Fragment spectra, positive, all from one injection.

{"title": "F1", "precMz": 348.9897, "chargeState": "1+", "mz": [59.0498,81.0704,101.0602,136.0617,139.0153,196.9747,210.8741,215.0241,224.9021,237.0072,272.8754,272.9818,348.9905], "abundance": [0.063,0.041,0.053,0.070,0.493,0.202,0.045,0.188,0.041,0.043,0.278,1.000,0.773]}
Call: Composition C9H18Cl3NaO4P+; not identified further. It comes off at 10.3 min.

{"title": "F2", "precMz": 599.4360, "chargeState": "1+", "mz": [57.0342,59.0499,101.0602,117.0910,280.2643], "abundance": [0.125,1.000,0.347,0.249,0.051], "assignment": ["C3H5O+","C3H7O+","C5H9O2+","C6H13O2+",""]}
Call: Tentatively CC(O)COC(C)COC(C)COC(C)COC(C)COCC(C)OCC(C)OCC(C)OCC(C)OCC(C)O or a related isomer (C30H62O11, [M+H]+). Likely class: Organooxygen compounds. It comes off at 10.2 min.
Ranked candidates for C30H62O11 [M+H]+: PPG (10), CC(O)COC(C)COC(C)COC(C)COC(C)COC(C)COC(C)COC(C)COC(C)COC(C)CO 0.30; CC(O)COC(C)COC(C)COC(C)COC(C)COCC(C)OCC(C)OCC(C)OCC(C)OCC(C)O 0.13; something else 0.57

{"title": "F3", "precMz": 309.2035, "chargeState": "1+", "mz": [57.0344,59.0499,111.0420,117.0912,149.0599,181.0858,221.1511,277.2122,294.8365,309.2034], "abundance": [0.090,1.000,0.056,0.152,0.042,0.092,0.057,0.054,0.060,0.886], "assignment": ["C3H5O+","C3H7O+","C4H8NaO2+ loss of C12H22O2","C6H13O2+ loss of C10H17NaO2","","","C12H22NaO2+ loss of C4H8O2","","","C16H30NaO4+ precursor"]}
Call: Tentatively 2,2,4-Trimethyl-1,3-pentadienol diisobutyrate, CC(C)C(=O)OCC(C)(C)C(OC(=O)C(C)C)C(C)C (C16H30O4, [M+Na]+). It comes off at 10.1 min.
Ranked candidates for C16H30O4 [M+Na]+: 2,2,4-Trimethyl-1,3-pentadienol diisobutyrate, CC(C)C(=O)OCC(C)(C)C(OC(=O)C(C)C)C(C)C 0.52; something else 0.48

{"title": "F4", "precMz": 309.2035, "chargeState": "1+", "mz": [57.0344,59.0500,67.0166,107.0494,111.0421,117.0913,181.0859,221.1507,277.2138,294.8369,309.2034], "abundance": [0.069,0.822,0.043,0.039,0.045,0.112,0.103,0.057,0.042,0.062,1.000], "assignment": ["C3H5O+","C3H7O+","C2H4NaO+","C7H7O+","C4H8NaO2+ loss of C12H22O2","C6H13O2+ loss of C10H17NaO2","","","","","C16H30NaO4+ precursor"]}
Call: Tentatively 2,2,4-Trimethyl-1,3-pentadienol diisobutyrate, CC(C)C(=O)OCC(C)(C)C(OC(=O)C(C)C)C(C)C (C16H30O4, [M+Na]+). It comes off at 10.3 min.
Ranked candidates for C16H30O4 [M+Na]+: 2,2,4-Trimethyl-1,3-pentadienol diisobutyrate, CC(C)C(=O)OCC(C)(C)C(OC(=O)C(C)C)C(C)C 0.52; something else 0.48

{"title": "F5", "precMz": 599.4362, "chargeState": "1+", "mz": [57.0342,59.0499,99.0812,101.0602,117.0916], "abundance": [0.059,1.000,0.041,0.360,0.206], "assignment": ["C3H5O+","C3H7O+","C6H11O+","C5H9O2+","C6H13O2+"]}
Call: Tentatively CC(O)COC(C)COC(C)COC(C)COC(C)COCC(C)OCC(C)OCC(C)OCC(C)OCC(C)O or a related isomer (C30H62O11, [M+H]+). Likely class: Organooxygen compounds. It comes off at 10.1 min.
Ranked candidates for C30H62O11 [M+H]+: PPG (10), CC(O)COC(C)COC(C)COC(C)COC(C)COC(C)COC(C)COC(C)COC(C)COC(C)CO 0.30; CC(O)COC(C)COC(C)COC(C)COC(C)COCC(C)OCC(C)OCC(C)OCC(C)OCC(C)O 0.13; something else 0.57

{"title": "F6", "precMz": 616.4627, "chargeState": "1+", "mz": [57.0342,59.0500,117.0912], "abundance": [0.091,1.000,0.342], "assignment": ["C3H5O+","C3H7O+","C6H13O2+"]}
Call: Tentatively PPG (10), CC(O)COC(C)COC(C)COC(C)COC(C)COC(C)COC(C)COC(C)COC(C)COC(C)CO (C30H62O11, [M+NH4]+). Likely class: Organooxygen compounds. It comes off at 10.1 min.
Ranked candidates for C30H62O11 [M+NH4]+: PPG (10), CC(O)COC(C)COC(C)COC(C)COC(C)COC(C)COC(C)COC(C)COC(C)COC(C)CO 0.57; CC(O)COC(C)COC(C)COC(C)COC(C)COCC(C)OCC(C)OCC(C)OCC(C)OCC(C)O 0.06; something else 0.37

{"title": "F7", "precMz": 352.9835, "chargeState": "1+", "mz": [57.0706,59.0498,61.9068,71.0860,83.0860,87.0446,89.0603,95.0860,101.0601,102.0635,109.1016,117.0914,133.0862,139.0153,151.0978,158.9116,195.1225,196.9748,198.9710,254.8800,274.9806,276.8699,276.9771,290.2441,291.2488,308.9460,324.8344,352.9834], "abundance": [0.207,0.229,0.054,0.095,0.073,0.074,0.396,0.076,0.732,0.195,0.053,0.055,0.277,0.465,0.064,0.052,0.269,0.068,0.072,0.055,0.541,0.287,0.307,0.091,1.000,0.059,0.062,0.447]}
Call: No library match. No confident formula. By mass alone: 133.0862 C6H13O3+, 117.0914 C6H13O2+, 109.1016 C8H13+, 101.0601 C5H9O2+, 95.0860 C7H11+, 89.0603 C4H9O2+, 87.0446 C4H7O2+, 83.0860 C6H11+, 71.0860 C5H11+, 59.0498 C3H7O+, 57.0706 C4H9+. Often a marker: 133.0862 (polyethylene glycol unit), 89.0603 (polyethylene glycol unit); isomers are possible. It comes off at 10.1 min.

{"title": "F8", "precMz": 442.3374, "chargeState": "1+", "mz": [57.0343,59.0500,67.0347,115.0753,117.0912,175.1328], "abundance": [0.087,1.000,0.115,0.048,0.346,0.066], "assignment": ["C3H5O+","C3H7O+","","C6H11O2+","C6H13O2+","C9H19O3+"]}
Call: Likely PPG (7), CC(O)COC(C)COC(C)COC(C)COC(C)COC(C)COC(C)CO (C21H44O8, [M+NH4]+). Likely class: Organooxygen compounds. It comes off at 10.3 min.
Ranked candidates for C21H44O8 [M+NH4]+: PPG (7), CC(O)COC(C)COC(C)COC(C)COC(C)COC(C)COC(C)CO 0.83; CC(O)COCC(C)OCC(C)OCC(C)OCC(C)OCC(C)OCC(C)O 0.03; something else 0.14

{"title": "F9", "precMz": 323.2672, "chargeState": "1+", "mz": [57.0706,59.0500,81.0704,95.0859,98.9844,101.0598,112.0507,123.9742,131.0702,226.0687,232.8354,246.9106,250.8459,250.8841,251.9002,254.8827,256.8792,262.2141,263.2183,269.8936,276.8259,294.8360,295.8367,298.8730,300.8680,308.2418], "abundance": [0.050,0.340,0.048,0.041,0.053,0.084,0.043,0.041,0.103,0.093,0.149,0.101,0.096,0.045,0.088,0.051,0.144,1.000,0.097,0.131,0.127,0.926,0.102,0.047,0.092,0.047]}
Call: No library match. No confident formula. By mass alone: 101.0598 C5H9O2+. It comes off at 10.1 min.

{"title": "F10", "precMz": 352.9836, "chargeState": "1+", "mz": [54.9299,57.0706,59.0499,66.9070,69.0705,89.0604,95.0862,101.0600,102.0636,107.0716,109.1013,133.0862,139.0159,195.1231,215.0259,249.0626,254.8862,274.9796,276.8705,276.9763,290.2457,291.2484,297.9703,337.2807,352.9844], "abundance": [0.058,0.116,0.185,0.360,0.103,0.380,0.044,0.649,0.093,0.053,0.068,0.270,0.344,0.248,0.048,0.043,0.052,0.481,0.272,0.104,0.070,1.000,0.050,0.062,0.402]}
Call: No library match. No confident formula. By mass alone: 133.0862 C6H13O3+, 109.1013 C8H13+, 101.0600 C5H9O2+, 89.0604 C4H9O2+, 69.0705 C5H9+, 57.0706 C4H9+. Often a marker: 133.0862 (polyethylene glycol unit), 89.0604 (polyethylene glycol unit); isomers are possible. It comes off at 10.3 min.

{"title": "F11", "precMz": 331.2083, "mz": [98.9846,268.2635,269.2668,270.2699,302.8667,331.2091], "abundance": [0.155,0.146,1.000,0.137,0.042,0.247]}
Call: Composition C15H32NaO6+; not identified further. This ion alone may not settle the call. Much of the strong signal is not assigned to this ion. It comes off at 10.1 min.

{"title": "F12", "precMz": 541.3948, "chargeState": "1+", "mz": [57.0343,59.0500,101.0602,117.0913], "abundance": [0.090,1.000,0.245,0.250], "assignment": ["C3H5O+","C3H7O+","C5H9O2+","C6H13O2+"]}
Call: Likely PPG (9), CC(O)COC(C)COC(C)COC(C)COC(C)COC(C)COC(C)COC(C)COC(C)CO (C27H56O10, [M+H]+). Likely class: Organooxygen compounds. It comes off at 10.2 min.
Ranked candidates for C27H56O10 [M+H]+: PPG (9), CC(O)COC(C)COC(C)COC(C)COC(C)COC(C)COC(C)COC(C)COC(C)CO 0.71; something else 0.29

{"title": "F13", "precMz": 599.4360, "chargeState": "1+", "mz": [57.0344,59.0499,66.9172,101.0601,117.0912], "abundance": [0.044,1.000,0.199,0.307,0.215], "assignment": ["C3H5O+","C3H7O+","","C5H9O2+","C6H13O2+"]}
Call: Tentatively CC(O)COC(C)COC(C)COC(C)COC(C)COCC(C)OCC(C)OCC(C)OCC(C)OCC(C)O or a related isomer (C30H62O11, [M+H]+). Likely class: Organooxygen compounds. It comes off at 10.3 min.
Ranked candidates for C30H62O11 [M+H]+: PPG (10), CC(O)COC(C)COC(C)COC(C)COC(C)COC(C)COC(C)COC(C)COC(C)COC(C)CO 0.30; CC(O)COC(C)COC(C)COC(C)COC(C)COCC(C)OCC(C)OCC(C)OCC(C)OCC(C)O 0.13; something else 0.57

{"title": "F14", "precMz": 576.4260, "chargeState": "1+", "mz": [81.9496,280.2635,292.6909,461.7911], "abundance": [0.052,1.000,0.064,0.063], "assignment": ["","C18H34NO+","",""]}
Call: Tentative composition C34H58NO6+. It comes off at 10.3 min.

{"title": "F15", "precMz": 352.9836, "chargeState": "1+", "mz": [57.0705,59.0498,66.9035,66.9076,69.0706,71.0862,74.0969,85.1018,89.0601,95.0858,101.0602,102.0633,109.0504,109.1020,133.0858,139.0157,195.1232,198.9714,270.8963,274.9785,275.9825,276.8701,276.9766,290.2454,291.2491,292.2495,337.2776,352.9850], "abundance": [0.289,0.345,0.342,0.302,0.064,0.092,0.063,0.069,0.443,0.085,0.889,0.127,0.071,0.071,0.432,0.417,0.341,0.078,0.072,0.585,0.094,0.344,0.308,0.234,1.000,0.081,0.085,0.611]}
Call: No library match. No confident formula. By mass alone: 133.0858 C6H13O3+, 109.1020 C8H13+, 109.0504 C3H9O4+, 101.0602 C5H9O2+, 95.0858 C7H11+, 89.0601 C4H9O2+, 85.1018 C6H13+, 74.0969 C4H12N+, 71.0862 C5H11+, 69.0706 C5H9+, 59.0498 C3H7O+, 57.0705 C4H9+. Often a marker: 133.0858 (polyethylene glycol unit), 89.0601 (polyethylene glycol unit); isomers are possible. It comes off at 10.2 min.

{"title": "F16", "precMz": 616.4630, "chargeState": "1+", "mz": [57.0342,59.0500,117.0913], "abundance": [0.097,1.000,0.288], "assignment": ["C3H5O+","C3H7O+","C6H13O2+"]}
Call: Tentatively PPG (10), CC(O)COC(C)COC(C)COC(C)COC(C)COC(C)COC(C)COC(C)COC(C)COC(C)CO (C30H62O11, [M+NH4]+). Likely class: Organooxygen compounds. It comes off at 10.2 min.
Ranked candidates for C30H62O11 [M+NH4]+: PPG (10), CC(O)COC(C)COC(C)COC(C)COC(C)COC(C)COC(C)COC(C)COC(C)COC(C)CO 0.58; CC(O)COC(C)COC(C)COC(C)COC(C)COCC(C)OCC(C)OCC(C)OCC(C)OCC(C)O 0.06; something else 0.36

{"title": "F17", "precMz": 309.2034, "chargeState": "1+", "mz": [57.0343,59.0499,107.0494,111.0420,117.0914,149.0599,181.0857,221.1513,277.2137,294.8358,309.2035], "abundance": [0.075,0.978,0.049,0.048,0.163,0.047,0.119,0.071,0.047,0.089,1.000], "assignment": ["C3H5O+","C3H7O+","C7H7O+","C4H8NaO2+ loss of C12H22O2","C6H13O2+ loss of C10H17NaO2","","","C12H22NaO2+ loss of C4H8O2","","","C16H30NaO4+ precursor"]}
Call: Tentatively 2,2,4-Trimethyl-1,3-pentadienol diisobutyrate, CC(C)C(=O)OCC(C)(C)C(OC(=O)C(C)C)C(C)C (C16H30O4, [M+Na]+). It comes off at 10.2 min.
Ranked candidates for C16H30O4 [M+Na]+: 2,2,4-Trimethyl-1,3-pentadienol diisobutyrate, CC(C)C(=O)OCC(C)(C)C(OC(=O)C(C)C)C(C)C 0.52; something else 0.48

{"title": "F18", "precMz": 541.3947, "chargeState": "1+", "mz": [57.0342,59.0499,101.0601,117.0913], "abundance": [0.113,1.000,0.245,0.258], "assignment": ["C3H5O+","C3H7O+","C5H9O2+","C6H13O2+"]}
Call: Likely PPG (9), CC(O)COC(C)COC(C)COC(C)COC(C)COC(C)COC(C)COC(C)COC(C)CO (C27H56O10, [M+H]+). Likely class: Organooxygen compounds. It comes off at 10.1 min.
Ranked candidates for C27H56O10 [M+H]+: PPG (9), CC(O)COC(C)COC(C)COC(C)COC(C)COC(C)COC(C)COC(C)COC(C)CO 0.71; something else 0.29

{"title": "F19", "precMz": 348.9897, "chargeState": "1+", "mz": [59.0500,98.9843,101.0601,111.0801,136.0618,139.0154,196.9746,210.8735,215.0240,224.9034,255.0156,272.8746,272.9821,348.9901], "abundance": [0.046,0.047,0.056,0.040,0.077,0.459,0.203,0.041,0.052,0.064,0.053,0.256,1.000,0.624], "assignment": ["C3H7O+","","","C7H11O+","","","","","","C3H5Cl3O3P+ loss of C6H13NaO","","","","C9H18Cl3NaO4P+ precursor"]}
Call: [M+Na]+ of C9H18Cl3O4P; probably Tris(1-chloro-2-propyl)phosphate, CC(CCl)OP(=O)(OC(C)CCl)OC(C)CCl or a near isomer. Likely class: Organic phosphoric acids and derivatives. It comes off at 10.2 min.
Ranked candidates for C9H18Cl3O4P [M+Na]+: Tris(1-chloro-2-propyl)phosphate, CC(CCl)OP(=O)(OC(C)CCl)OC(C)CCl 0.46; Tris(3-chloropropyl) phosphate, O=P(OCCCCl)(OCCCCl)OCCCCl 0.09; Tris(2-chloropropyl) phosphate, CC(Cl)COP(=O)(OCC(C)Cl)OCC(C)Cl 0.06; bis(1-chloropropan-2-yl) 2-chloropropyl phosphate, CC(Cl)COP(=O)(OC(C)CCl)OC(C)CCl 0.05; something else 0.34

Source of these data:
Organism or sample type: Bathymodiolus puteoserpentis
Mass spectrometer: Q Exactive
Preparation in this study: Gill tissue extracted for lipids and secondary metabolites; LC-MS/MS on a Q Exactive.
Sample: material: gill tissue
Project: Bathymodiolus comp
